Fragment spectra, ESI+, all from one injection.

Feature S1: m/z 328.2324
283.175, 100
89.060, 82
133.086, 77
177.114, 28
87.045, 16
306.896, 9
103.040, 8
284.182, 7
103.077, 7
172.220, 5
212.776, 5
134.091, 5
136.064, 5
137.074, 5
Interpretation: Tentatively CCOCCOCCOCCOCCOCCOCCO (C14H30O7, [M+NH4]+). Likely class: Organooxygen compounds. Retention 1.6 min.
Fragment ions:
  87.045 C4H7O2+
  89.060 C4H9O2+
  103.040 C4H7O3+
  103.077 C5H11O2+
  177.114 C8H17O4+
  283.175 C12H27O7+
Possible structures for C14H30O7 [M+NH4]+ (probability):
  0.61 CCOCCOCCOCCOCCOCCOCCO
  0.39 something else

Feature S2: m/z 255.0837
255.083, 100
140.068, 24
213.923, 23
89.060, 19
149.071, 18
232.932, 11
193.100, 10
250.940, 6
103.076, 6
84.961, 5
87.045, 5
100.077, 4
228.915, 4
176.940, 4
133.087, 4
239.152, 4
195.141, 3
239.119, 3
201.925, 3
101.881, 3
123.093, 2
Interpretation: Ion formula probably C10H16NaO6+. This ion alone may not settle the call. Retention 1.5 min.

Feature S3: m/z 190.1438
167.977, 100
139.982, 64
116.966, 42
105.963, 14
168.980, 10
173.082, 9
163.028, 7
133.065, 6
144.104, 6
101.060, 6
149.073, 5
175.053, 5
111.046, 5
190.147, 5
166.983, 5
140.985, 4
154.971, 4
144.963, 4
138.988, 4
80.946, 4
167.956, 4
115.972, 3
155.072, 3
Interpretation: Ion formula probably C9H20NO3+. The call may need more than this one scan. Much of the strong signal is not assigned to this ion. Retention 1.5 min.

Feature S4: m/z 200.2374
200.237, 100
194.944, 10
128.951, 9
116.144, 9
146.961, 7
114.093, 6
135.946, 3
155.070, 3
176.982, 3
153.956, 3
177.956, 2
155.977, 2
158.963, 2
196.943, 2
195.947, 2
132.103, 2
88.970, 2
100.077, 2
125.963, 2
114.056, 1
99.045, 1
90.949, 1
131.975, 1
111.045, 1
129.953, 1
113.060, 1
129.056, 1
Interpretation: Ion formula probably C13H30N+. A better scan would help confirm this. Retention 1.6 min.

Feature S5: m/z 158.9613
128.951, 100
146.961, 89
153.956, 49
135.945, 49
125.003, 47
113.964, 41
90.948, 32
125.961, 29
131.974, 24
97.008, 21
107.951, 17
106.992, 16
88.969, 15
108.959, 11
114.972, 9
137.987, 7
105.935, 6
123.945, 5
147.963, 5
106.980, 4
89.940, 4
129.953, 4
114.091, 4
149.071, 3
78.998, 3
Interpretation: Reads as inorganic or metal-containing ion. Retention 1.6 min.

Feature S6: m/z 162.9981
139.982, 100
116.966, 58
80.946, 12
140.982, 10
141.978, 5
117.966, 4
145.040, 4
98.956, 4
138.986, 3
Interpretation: Reads as inorganic or metal-containing ion. Retention 1.6 min.

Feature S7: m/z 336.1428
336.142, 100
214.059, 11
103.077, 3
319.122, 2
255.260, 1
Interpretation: Ion formula probably C16H19N5NaO2+. A better scan would help confirm this. Retention 1.5 min.
Fragment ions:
  103.077 C5H11O2+
  214.059 C9H9N3NaO2+
  336.142 C16H19N5NaO2+ (precursor)

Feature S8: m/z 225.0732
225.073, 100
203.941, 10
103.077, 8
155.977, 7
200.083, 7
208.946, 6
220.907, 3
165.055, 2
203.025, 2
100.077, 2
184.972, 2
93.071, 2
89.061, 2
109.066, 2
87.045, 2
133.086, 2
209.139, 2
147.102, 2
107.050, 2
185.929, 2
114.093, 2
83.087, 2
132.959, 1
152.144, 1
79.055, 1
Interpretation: Composition C9H14NaO5+; not identified further. This ion alone may not settle the call. Retention 1.6 min.

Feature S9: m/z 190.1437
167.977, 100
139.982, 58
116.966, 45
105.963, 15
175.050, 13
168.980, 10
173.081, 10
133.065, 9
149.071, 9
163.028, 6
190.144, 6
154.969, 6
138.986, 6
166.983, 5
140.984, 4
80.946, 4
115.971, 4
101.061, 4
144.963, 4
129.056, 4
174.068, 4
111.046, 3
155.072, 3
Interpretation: Ion formula probably C9H20NO3+. The call may need more than this one scan. Much of the strong signal is not assigned to this ion. Retention 1.6 min.

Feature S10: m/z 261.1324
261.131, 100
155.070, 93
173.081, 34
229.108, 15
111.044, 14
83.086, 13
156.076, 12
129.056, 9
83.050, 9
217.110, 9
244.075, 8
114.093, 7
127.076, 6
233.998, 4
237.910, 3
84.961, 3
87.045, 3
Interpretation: Probably not a sample metabolite as such: magnesium adduct ion, MgC12H19N3O2+. Retention 1.6 min.

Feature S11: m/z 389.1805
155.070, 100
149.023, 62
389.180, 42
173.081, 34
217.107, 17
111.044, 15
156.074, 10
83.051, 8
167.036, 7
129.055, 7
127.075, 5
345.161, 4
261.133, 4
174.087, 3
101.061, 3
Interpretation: Tentatively 1,4,7,14,17-pentaoxacyclotricosane-8,13,18,23-tetrone, O=C1CCCCC(=O)OCCOC(=O)CCCCC(=O)OCCOCCO1 (C18H28O9, [M+H]+). Retention 1.6 min.
Fragment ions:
  83.051 C5H7O+
  111.044 C6H7O2+
  127.075 C7H11O2+
  129.055 C6H9O3+
  149.023 C8H5O3+
  167.036 C8H7O4+
  173.081 C8H13O4+
  217.107 C10H17O5+
  261.133 C12H21O6+
  389.180 C18H29O9+ (precursor)
Possible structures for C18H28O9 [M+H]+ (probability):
  0.65 1,4,7,14,17-pentaoxacyclotricosane-8,13,18,23-tetrone, O=C1CCCCC(=O)OCCOC(=O)CCCCC(=O)OCCOCCO1
  0.35 something else

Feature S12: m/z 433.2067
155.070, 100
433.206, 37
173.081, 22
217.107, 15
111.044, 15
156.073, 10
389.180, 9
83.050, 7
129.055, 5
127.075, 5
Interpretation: Tentatively 1,4,7,14,17,20-hexaoxacyclohexacosane-8,13,21,26-tetrone, O=C1CCCCC(=O)OCCOCCOC(=O)CCCCC(=O)OCCOCCO1 (C20H32O10, [M+H]+). Likely class: Carboxylic acids and derivatives. Retention 1.5 min.
Fragment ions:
  83.050 C5H7O+
  111.044 C6H7O2+
  127.075 C7H11O2+
  129.055 C6H9O3+
  173.081 C8H13O4+
  217.107 C10H17O5+
  389.180 C18H29O9+
  433.206 C20H33O10+ (precursor)
Possible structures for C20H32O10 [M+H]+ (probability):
  0.67 1,4,7,14,17,20-hexaoxacyclohexacosane-8,13,21,26-tetrone, O=C1CCCCC(=O)OCCOCCOC(=O)CCCCC(=O)OCCOCCO1
  0.33 something else

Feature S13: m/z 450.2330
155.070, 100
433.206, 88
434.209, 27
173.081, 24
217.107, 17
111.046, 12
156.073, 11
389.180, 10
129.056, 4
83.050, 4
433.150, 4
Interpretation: Likely 1,4,7,14,17,20-hexaoxacyclohexacosane-8,13,21,26-tetrone, O=C1CCCCC(=O)OCCOCCOC(=O)CCCCC(=O)OCCOCCO1 (C20H32O10, [M+NH4]+). Likely class: Carboxylic acids and derivatives. Retention 1.6 min.
Fragment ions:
  83.050 C5H7O+
  111.046 C6H7O2+
  129.056 C6H9O3+
  173.081 C8H13O4+
  217.107 C10H17O5+
  389.180 C18H29O9+
  433.206 C20H33O10+
Possible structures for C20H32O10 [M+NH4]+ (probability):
  0.74 1,4,7,14,17,20-hexaoxacyclohexacosane-8,13,21,26-tetrone, O=C1CCCCC(=O)OCCOCCOC(=O)CCCCC(=O)OCCOCCO1
  0.26 something else

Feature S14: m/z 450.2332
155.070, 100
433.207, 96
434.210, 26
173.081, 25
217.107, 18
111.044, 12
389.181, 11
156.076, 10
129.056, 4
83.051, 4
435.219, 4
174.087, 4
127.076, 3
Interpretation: Likely 1,4,7,14,17,20-hexaoxacyclohexacosane-8,13,21,26-tetrone, O=C1CCCCC(=O)OCCOCCOC(=O)CCCCC(=O)OCCOCCO1 (C20H32O10, [M+NH4]+). Likely class: Carboxylic acids and derivatives. Retention 1.5 min.
Fragment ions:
  83.051 C5H7O+
  111.044 C6H7O2+
  129.056 C6H9O3+
  173.081 C8H13O4+
  217.107 C10H17O5+
  389.181 C18H29O9+
  433.207 C20H33O10+
Possible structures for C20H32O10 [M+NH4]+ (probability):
  0.74 1,4,7,14,17,20-hexaoxacyclohexacosane-8,13,21,26-tetrone, O=C1CCCCC(=O)OCCOCCOC(=O)CCCCC(=O)OCCOCCO1
  0.26 something else

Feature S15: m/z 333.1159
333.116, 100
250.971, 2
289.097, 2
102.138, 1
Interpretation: Ion formula probably C12H22NaO9+. A better scan would help confirm this. Retention 1.5 min.

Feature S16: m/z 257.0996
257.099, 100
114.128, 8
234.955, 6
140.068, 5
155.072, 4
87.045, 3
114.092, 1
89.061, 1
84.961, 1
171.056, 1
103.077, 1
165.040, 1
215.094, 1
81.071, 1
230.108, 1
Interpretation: Ion formula probably C10H18NaO6+. This ion alone may not settle the call. Retention 1.6 min.

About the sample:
Species: Homo sapiens
Mass spectrometer: Q Exactive
Preparation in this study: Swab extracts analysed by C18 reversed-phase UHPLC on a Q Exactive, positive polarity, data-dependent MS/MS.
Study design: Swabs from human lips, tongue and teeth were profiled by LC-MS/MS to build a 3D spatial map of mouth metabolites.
Material: mouth swab
Method: C18 RP-UHPLC, Q Exactive, positive mode
Data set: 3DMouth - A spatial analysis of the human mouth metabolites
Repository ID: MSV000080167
